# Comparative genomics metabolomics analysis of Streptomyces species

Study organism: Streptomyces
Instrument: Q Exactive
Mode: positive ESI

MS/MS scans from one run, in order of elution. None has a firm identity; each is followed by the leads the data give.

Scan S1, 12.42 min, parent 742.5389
79.0549 (8.3%) [C6H7+];
81.0705 (39.4%) [C6H9+];
83.0861 (9.7%) [C6H11+];
86.0970 (9.7%) [C5H12N+];
91.0547 (6.1%) [C7H7+];
93.0706 (12.9%) [C7H9+];
95.0860 (30.8%) [C7H11+];
97.1017 (9.9%) [C7H13+];
107.0859 (9.1%) [C8H11+];
109.1014 (18.5%) [C8H13+];
121.1015 (11.8%) [C9H13+];
135.1169 (11.5%) [C10H15+];
184.0733 (42.1%) [C5H15NO4P+];
601.5182 (100.0%)
Interpretation: The ion is C41H77NO8P+. (p = 1.00)

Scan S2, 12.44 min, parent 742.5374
79.0550 (10.4%) [C6H7+];
81.0705 (26.3%) [C6H9+];
83.0862 (10.7%) [C6H11+];
86.0973 (8.4%) [C5H12N+];
91.0550 (6.3%) [C7H7+];
93.0703 (9.9%) [C7H9+];
95.0861 (32.2%) [C7H11+];
97.1018 (8.9%) [C7H13+];
109.1016 (13.9%) [C8H13+];
121.1018 (7.8%) [C9H13+];
125.0004 (5.9%) [C2H6O4P+];
135.1175 (8.3%) [C10H15+];
184.0735 (37.0%) [C5H15NO4P+];
601.5186 (100.0%)
Interpretation: The ion is C41H77NO8P+. (p = 1.00)

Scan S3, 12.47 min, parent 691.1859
81.0703 (5.3%) [C6H9+];
95.0861 (4.9%) [C7H11+];
109.1015 (7.3%) [C8H13+];
182.0249 (7.8%);
184.0208 (6.6%);
184.0734 (9.0%) [C10H11NNaO+];
198.0531 (18.5%) [C10H9NNaO2+];
253.1312 (47.8%);
254.1348 (13.1%);
357.0881 (100.0%);
358.0902 (54.8%);
359.0852 (83.2%);
552.5052 (6.5%);
657.7018 (5.1%)
Interpretation: Best ion formula, uncertain: C32H36N4NaO8S2+. (p = 0.80)

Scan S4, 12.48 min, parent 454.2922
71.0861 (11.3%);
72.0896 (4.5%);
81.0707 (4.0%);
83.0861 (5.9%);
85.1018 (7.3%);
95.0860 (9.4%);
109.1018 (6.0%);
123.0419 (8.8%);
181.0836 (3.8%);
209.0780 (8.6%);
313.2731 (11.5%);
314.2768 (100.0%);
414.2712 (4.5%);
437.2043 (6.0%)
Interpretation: Best ion formula, uncertain: C21H45NO7P+.

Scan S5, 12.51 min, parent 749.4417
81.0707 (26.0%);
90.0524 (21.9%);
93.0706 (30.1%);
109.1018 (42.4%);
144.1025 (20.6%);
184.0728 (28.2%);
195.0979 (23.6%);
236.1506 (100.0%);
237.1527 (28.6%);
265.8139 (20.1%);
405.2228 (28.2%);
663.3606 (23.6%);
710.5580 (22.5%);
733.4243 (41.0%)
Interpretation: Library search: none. No formula scored well. Low-mass fragments fit 144.1025 C7H14NO2+, 109.1018 C8H13+, 93.0706 C7H9+.

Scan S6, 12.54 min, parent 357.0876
97.0286 (4.1%) [C5H5O2+];
123.0421 (7.9%) [C5H8NaO2+];
137.0576 (4.8%) [C6H10NaO2+];
182.0247 (26.9%);
197.0786 (3.6%);
198.0526 (44.1%) [C10H9NNaO2+];
209.0775 (7.2%);
239.0790 (5.7%) [C12H12N2NaO2+];
253.1311 (97.4%) [C14H18N2NaO+];
279.1102 (3.5%);
285.1028 (7.3%);
313.0972 (3.6%);
329.0933 (6.7%) [C15H18N2NaO3S+];
357.0881 (100.0%) [C16H18N2NaO4S+ precursor]
Interpretation: Tentatively Penicillin G, CC1(C)SC2C(NC(=O)Cc3ccccc3)C(=O)N2C1C(=O)O or a related isomer (C16H18N2O4S, [M+Na]+). (p = 0.63).
Chance of each structure for C16H18N2O4S [M+Na]+: Penicillin G, CC1(C)SC2C(NC(=O)Cc3ccccc3)C(=O)N2C1C(=O)O (0.63) | CC1(C)SC(C2N=C(Cc3ccccc3)OC2=O)NC1C(=O)O (0.08) | COC1(N=Cc2ccccc2)C(=O)N2C(C(=O)O)C(C)(C)SC21 (0.05) | not listed (0.24)

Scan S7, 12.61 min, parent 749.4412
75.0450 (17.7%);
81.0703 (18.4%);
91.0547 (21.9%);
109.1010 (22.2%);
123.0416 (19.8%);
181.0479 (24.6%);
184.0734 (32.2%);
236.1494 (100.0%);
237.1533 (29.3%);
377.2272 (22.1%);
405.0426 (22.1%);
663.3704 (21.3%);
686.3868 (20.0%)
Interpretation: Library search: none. No formula scored well. Low-mass fragments fit 109.1010 C8H13+, 91.0547 C7H7+, 81.0703 C6H9+. Possible markers: 91.0547 (benzyl or tropylium).

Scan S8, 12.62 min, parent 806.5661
71.0737 (6.4%);
79.0549 (5.4%) [C6H7+];
81.0705 (20.0%) [C6H9+];
83.0861 (5.9%) [C6H11+];
86.0970 (58.7%) [C5H12N+];
93.0704 (7.2%) [C7H9+];
95.0861 (17.6%) [C7H11+];
109.1016 (7.7%) [C8H13+];
121.1015 (5.2%) [C9H13+];
146.9818 (100.0%) [C2H5NaO4P+];
601.5180 (9.3%) [C37H70NaO4+];
623.5010 (61.6%);
747.4940 (39.9%) [C41H73NaO8P+];
806.5696 (33.5%) [C44H82NNaO8P+ precursor]
Interpretation: Ion C44H82NNaO8P+, likely [M+Na]+ of C44H82NO8P; structure open. (p = 0.83)

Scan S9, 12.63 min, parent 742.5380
79.0549 (6.5%) [C6H7+];
81.0705 (29.1%) [C6H9+];
83.0862 (11.9%) [C6H11+];
86.0970 (7.7%) [C5H12N+];
93.0705 (11.5%) [C7H9+];
95.0861 (30.4%) [C7H11+];
97.1017 (7.2%) [C7H13+];
109.1016 (14.7%) [C8H13+];
121.1013 (11.7%) [C9H13+];
123.1172 (5.9%) [C9H15+];
135.1171 (7.4%) [C10H15+];
149.1328 (5.2%) [C11H17+];
184.0733 (28.7%) [C5H15NO4P+];
601.5187 (100.0%)
Interpretation: The ion is C41H77NO8P+. (p = 1.00)

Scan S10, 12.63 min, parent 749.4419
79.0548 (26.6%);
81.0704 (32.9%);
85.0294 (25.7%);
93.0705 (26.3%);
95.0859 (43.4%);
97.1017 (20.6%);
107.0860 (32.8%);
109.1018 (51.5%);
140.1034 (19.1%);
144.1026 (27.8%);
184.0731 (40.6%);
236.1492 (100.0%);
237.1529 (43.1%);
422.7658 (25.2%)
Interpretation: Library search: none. No formula scored well. Low-mass fragments fit 144.1026 C7H14NO2+, 109.1018 C8H13+, 107.0860 C8H11+, 97.1017 C7H13+, 95.0859 C7H11+, 93.0705 C7H9+, 81.0704 C6H9+, 79.0548 C6H7+.

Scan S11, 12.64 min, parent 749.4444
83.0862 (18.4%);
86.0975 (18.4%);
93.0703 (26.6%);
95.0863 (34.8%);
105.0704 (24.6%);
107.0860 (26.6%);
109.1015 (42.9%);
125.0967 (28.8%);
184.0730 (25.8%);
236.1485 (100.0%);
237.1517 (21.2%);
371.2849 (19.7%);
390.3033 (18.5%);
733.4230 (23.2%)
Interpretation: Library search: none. No formula scored well. Low-mass fragments fit 125.0967 C8H13O+, 109.1015 C8H13+, 107.0860 C8H11+, 105.0704 C8H9+, 95.0863 C7H11+, 93.0703 C7H9+, 83.0862 C6H11+.

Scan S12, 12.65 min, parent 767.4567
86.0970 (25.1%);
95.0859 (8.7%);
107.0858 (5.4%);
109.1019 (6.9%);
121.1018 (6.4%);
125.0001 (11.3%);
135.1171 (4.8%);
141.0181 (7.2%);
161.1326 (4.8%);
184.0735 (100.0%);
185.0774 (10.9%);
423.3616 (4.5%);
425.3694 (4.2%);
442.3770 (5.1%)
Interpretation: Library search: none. No formula scored well. Low-mass fragments fit 121.1018 C9H13+, 109.1019 C8H13+, 107.0858 C8H11+, 95.0859 C7H11+, 86.0970 C5H12N+.

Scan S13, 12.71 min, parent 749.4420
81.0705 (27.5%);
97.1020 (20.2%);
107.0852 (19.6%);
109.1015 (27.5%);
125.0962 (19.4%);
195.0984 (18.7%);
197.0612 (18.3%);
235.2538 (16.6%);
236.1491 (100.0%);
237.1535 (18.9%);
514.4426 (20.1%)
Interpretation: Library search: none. No formula scored well. Low-mass fragments fit 125.0962 C8H13O+, 109.1015 C8H13+, 81.0705 C6H9+.

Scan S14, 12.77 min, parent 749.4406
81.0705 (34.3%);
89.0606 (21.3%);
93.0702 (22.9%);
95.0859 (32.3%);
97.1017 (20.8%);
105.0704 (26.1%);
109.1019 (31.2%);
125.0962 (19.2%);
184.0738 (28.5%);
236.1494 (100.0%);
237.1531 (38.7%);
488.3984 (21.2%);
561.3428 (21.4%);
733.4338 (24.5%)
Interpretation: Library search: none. No formula scored well. Low-mass fragments fit 125.0962 C8H13O+, 109.1019 C8H13+, 105.0704 C8H9+, 97.1017 C7H13+, 95.0859 C7H11+, 93.0702 C7H9+, 81.0705 C6H9+.

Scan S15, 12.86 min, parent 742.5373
79.0549 (11.3%) [C6H7+];
81.0705 (33.8%) [C6H9+];
83.0861 (13.7%) [C6H11+];
93.0705 (11.7%) [C7H9+];
95.0860 (34.2%) [C7H11+];
97.1016 (11.9%) [C7H13+];
107.0859 (9.3%) [C8H11+];
109.1017 (14.9%) [C8H13+];
121.1015 (9.9%) [C9H13+];
135.1170 (8.7%) [C10H15+];
184.0734 (16.6%) [C5H15NO4P+];
227.1273 (5.8%);
293.2102 (6.4%);
601.5189 (100.0%)
Interpretation: The ion is C41H77NO8P+. Likely class: Glycerophospholipids. (p = 1.00)

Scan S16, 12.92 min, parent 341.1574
71.0860 (13.5%) [C5H11+];
81.0704 (12.0%) [C6H9+];
83.0858 (10.1%) [C6H11+];
109.1014 (17.7%) [C8H13+];
123.0421 (53.9%) [C5H8NaO2+];
137.0578 (10.9%) [C6H10NaO2+];
181.0833 (10.9%) [C8H14NaO3+];
193.0849 (10.2%) [C9H14NaO3+];
197.0784 (11.0%) [C8H14NaO4+];
209.0786 (24.4%) [C9H14NaO4+];
211.0941 (10.9%) [C9H16NaO4+];
237.1101 (11.0%) [C11H18NaO4+];
313.8560 (9.6%);
341.1567 (100.0%) [C15H26NaO7+ precursor]
Interpretation: Ion C15H26NaO7+, likely [M+Na]+ of C15H26O7; structure open. This scan alone may not settle the call. (p = 0.73)

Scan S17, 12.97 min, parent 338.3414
71.0863 (29.7%) [C5H11+];
81.0705 (43.2%) [C6H9+];
83.0862 (72.1%) [C6H11+];
93.0704 (22.6%) [C7H9+];
95.0861 (50.9%) [C7H11+];
97.1017 (64.4%) [C7H13+];
100.0761 (19.4%) [C5H10NO+];
109.1016 (28.0%) [C8H13+];
111.1172 (25.3%) [C8H15+];
121.1014 (26.0%) [C9H13+];
135.1170 (27.0%) [C10H15+];
303.3044 (35.3%);
321.3152 (42.7%) [C22H41O+];
338.3416 (100.0%) [C22H44NO+ precursor]
Interpretation: Ion C22H44NO+, likely [M+H]+ of C22H43NO; structure open. (p = 0.98)

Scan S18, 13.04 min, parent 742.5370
79.0549 (10.2%) [C6H7+];
81.0705 (36.1%) [C6H9+];
83.0861 (13.3%) [C6H11+];
93.0704 (12.0%) [C7H9+];
95.0860 (28.9%) [C7H11+];
97.1016 (8.4%) [C7H13+];
107.0859 (7.9%) [C8H11+];
109.1016 (12.6%) [C8H13+];
121.1014 (10.2%) [C9H13+];
123.1171 (5.7%) [C9H15+];
135.1170 (7.3%) [C10H15+];
184.0732 (8.5%) [C5H15NO4P+];
308.2953 (4.2%) [C20H38NO+];
601.5189 (100.0%)
Interpretation: The ion is C41H77NO8P+. (p = 1.00)

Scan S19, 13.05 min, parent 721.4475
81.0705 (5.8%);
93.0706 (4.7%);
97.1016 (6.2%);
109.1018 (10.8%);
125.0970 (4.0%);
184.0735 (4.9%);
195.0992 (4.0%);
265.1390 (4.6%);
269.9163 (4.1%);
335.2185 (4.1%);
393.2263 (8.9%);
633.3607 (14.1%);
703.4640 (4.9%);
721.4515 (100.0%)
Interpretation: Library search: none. No formula scored well. Low-mass fragments fit 109.1018 C8H13+, 97.1016 C7H13+, 93.0706 C7H9+, 81.0705 C6H9+.

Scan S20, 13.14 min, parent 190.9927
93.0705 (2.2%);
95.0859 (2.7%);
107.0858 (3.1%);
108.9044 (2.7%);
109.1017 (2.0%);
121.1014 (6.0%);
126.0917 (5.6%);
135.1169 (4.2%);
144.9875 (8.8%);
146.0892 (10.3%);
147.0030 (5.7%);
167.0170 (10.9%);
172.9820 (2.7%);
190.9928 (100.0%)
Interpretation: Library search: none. No formula scored well. Neutral losses: H2O to 172.9820, CO2 to 147.0030, CH2O2 to 144.9875.

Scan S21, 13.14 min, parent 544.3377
71.0864 (14.5%) [C5H11+];
79.0549 (12.4%) [C6H7+];
81.0705 (18.1%) [C6H9+];
86.0970 (40.1%) [C5H12N+];
93.0706 (11.8%) [C7H9+];
95.0862 (16.1%) [C7H11+];
109.1016 (18.6%) [C8H13+];
123.0420 (19.5%) [C5H8NaO2+];
146.9818 (100.0%) [C2H5NaO4P+];
317.2081 (58.7%);
329.2096 (12.6%) [C14H34O6P+];
340.2933 (25.7%);
373.2344 (18.9%);
486.2670 (84.7%)
Interpretation: Best ion formula, uncertain: C26H52NNaO7P+. (p = 0.58)

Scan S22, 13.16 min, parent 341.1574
71.0861 (13.2%) [C5H11+];
81.0705 (17.7%) [C6H9+];
95.0860 (21.9%) [C7H11+];
109.1015 (10.9%) [C8H13+];
123.0419 (41.7%) [C5H8NaO2+];
137.0573 (25.4%) [C6H10NaO2+];
173.1170 (10.0%) [C9H17O3+];
179.0682 (10.2%) [C8H12NaO3+];
183.0632 (14.8%) [C7H12NaO4+];
208.0895 (9.1%);
209.0783 (25.1%) [C9H14NaO4+];
237.1094 (19.9%);
267.1199 (22.6%);
341.1564 (100.0%) [C15H26NaO7+ precursor]
Interpretation: Ion C15H26NaO7+, likely [M+Na]+ of C15H26O7; structure open. This scan alone may not settle the call. (p = 0.75)

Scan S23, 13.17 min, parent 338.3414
71.0862 (26.2%) [C5H11+];
81.0705 (32.2%) [C6H9+];
83.0861 (69.5%) [C6H11+];
95.0860 (39.4%) [C7H11+];
97.1016 (56.5%) [C7H13+];
100.0761 (18.3%) [C5H10NO+];
109.1015 (24.9%) [C8H13+];
111.1172 (24.9%) [C8H15+];
114.0917 (21.2%) [C6H12NO+];
121.1014 (24.8%) [C9H13+];
135.1169 (26.0%) [C10H15+];
303.3047 (25.2%) [C22H39+];
321.3152 (38.1%) [C22H41O+];
338.3415 (100.0%) [C22H44NO+ precursor]
Interpretation: Ion C22H44NO+, likely [M+H]+ of C22H43NO; structure open. (p = 0.97)

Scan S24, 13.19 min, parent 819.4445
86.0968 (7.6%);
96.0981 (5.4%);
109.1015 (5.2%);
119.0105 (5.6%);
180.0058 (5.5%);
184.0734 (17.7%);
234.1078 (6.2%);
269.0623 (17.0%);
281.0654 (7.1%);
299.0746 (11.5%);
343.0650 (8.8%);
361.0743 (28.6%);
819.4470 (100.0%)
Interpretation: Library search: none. No formula scored well. Low-mass fragments fit 109.1015 C8H13+, 86.0968 C5H12N+.

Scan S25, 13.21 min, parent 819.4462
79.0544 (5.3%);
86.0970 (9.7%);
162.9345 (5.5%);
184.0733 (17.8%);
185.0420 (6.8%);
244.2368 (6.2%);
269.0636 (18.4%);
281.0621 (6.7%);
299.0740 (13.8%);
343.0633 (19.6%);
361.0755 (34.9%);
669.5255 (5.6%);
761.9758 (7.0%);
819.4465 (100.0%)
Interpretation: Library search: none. No formula scored well. Low-mass fragments fit 86.0970 C5H12N+, 79.0544 C6H7+.

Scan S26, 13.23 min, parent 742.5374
79.0549 (8.5%) [C6H7+];
81.0705 (32.4%) [C6H9+];
83.0861 (11.3%) [C6H11+];
91.0547 (4.3%) [C7H7+];
93.0703 (12.2%) [C7H9+];
95.0860 (27.3%) [C7H11+];
97.1017 (8.1%) [C7H13+];
107.0859 (8.8%) [C8H11+];
109.1015 (13.1%) [C8H13+];
121.1013 (10.2%) [C9H13+];
123.1169 (5.8%) [C9H15+];
135.1169 (6.5%) [C10H15+];
184.0733 (8.5%) [C5H15NO4P+];
601.5185 (100.0%)
Interpretation: The ion is C41H77NO8P+. (p = 1.00)

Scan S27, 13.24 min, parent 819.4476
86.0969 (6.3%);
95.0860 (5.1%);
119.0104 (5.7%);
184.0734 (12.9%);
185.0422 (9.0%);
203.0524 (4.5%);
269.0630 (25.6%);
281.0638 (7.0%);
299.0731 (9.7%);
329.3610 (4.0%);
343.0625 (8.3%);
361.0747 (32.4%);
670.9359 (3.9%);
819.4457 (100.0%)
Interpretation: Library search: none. No formula scored well. Low-mass fragments fit 95.0860 C7H11+, 86.0969 C5H12N+.

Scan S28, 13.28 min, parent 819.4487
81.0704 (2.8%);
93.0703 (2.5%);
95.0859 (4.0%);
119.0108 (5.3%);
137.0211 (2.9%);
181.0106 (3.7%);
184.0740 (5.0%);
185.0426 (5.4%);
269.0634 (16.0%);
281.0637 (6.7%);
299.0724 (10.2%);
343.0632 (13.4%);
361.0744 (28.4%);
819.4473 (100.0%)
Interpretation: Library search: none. No formula scored well. Low-mass fragments fit 95.0859 C7H11+, 93.0703 C7H9+, 81.0704 C6H9+.

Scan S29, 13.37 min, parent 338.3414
71.0863 (24.4%) [C5H11+];
81.0705 (34.4%) [C6H9+];
83.0861 (58.8%) [C6H11+];
93.0704 (20.4%) [C7H9+];
95.0860 (37.6%) [C7H11+];
97.1016 (49.6%) [C7H13+];
109.1015 (21.5%) [C8H13+];
111.1172 (20.7%) [C8H15+];
114.0916 (19.6%) [C6H12NO+];
121.1014 (21.0%) [C9H13+];
135.1168 (22.3%) [C10H15+];
303.3041 (29.3%);
321.3150 (31.2%);
338.3414 (100.0%) [C22H44NO+ precursor]
Interpretation: Ion C22H44NO+, likely [M+H]+ of C22H43NO; structure open. Likely class: Fatty Acyls. (p = 0.98)
